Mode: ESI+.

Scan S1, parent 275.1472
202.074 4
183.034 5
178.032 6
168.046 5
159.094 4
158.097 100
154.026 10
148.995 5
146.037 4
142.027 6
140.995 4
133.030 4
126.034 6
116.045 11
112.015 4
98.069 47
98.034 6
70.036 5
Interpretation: Small ions: 98.034 C3H4N3O+. Formula: undetermined. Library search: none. Eluted at 47 s.

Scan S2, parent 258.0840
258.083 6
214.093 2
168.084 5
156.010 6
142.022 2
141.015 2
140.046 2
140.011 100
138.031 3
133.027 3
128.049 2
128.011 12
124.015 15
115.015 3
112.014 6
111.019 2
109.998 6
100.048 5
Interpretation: Formula: undetermined. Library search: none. Eluted at 59 s.

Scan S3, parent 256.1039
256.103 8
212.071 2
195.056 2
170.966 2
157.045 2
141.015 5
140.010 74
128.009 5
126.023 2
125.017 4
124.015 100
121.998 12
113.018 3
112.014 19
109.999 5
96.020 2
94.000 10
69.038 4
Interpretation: Formula: undetermined. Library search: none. Eluted at 68 s.

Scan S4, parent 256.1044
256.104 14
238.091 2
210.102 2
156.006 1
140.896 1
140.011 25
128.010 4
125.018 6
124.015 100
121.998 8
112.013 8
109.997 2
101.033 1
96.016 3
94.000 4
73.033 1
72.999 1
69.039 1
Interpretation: Formula: undetermined. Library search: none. Eluted at 78 s.

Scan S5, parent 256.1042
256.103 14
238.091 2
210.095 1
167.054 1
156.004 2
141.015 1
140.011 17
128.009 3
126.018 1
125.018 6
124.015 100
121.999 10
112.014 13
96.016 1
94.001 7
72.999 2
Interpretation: Formula: undetermined. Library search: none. Eluted at 79 s.

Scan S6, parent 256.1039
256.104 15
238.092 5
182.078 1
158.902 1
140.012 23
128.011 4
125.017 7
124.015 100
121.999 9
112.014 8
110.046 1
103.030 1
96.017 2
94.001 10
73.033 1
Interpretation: Formula: undetermined. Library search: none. Eluted at 81 s.

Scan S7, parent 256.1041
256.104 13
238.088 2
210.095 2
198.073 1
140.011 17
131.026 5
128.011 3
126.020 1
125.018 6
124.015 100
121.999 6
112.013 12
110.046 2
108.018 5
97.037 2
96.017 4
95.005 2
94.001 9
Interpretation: Formula: undetermined. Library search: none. Eluted at 84 s.

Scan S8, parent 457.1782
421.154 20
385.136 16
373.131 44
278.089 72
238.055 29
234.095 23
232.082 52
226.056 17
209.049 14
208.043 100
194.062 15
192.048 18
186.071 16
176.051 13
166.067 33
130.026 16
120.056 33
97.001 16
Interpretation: Probably not a sample metabolite as such: calcium adduct ion, CaC15H35N3O8S+. Eluted at 102 s.

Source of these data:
Source given for the study: Several mushrooms species
MS platform: impact HD
Setting: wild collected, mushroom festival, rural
Extract: methanol
Material: mushroom fruiting body tissue
Study: Mount Pisgah Mushrooms 2019 Samples
Accession: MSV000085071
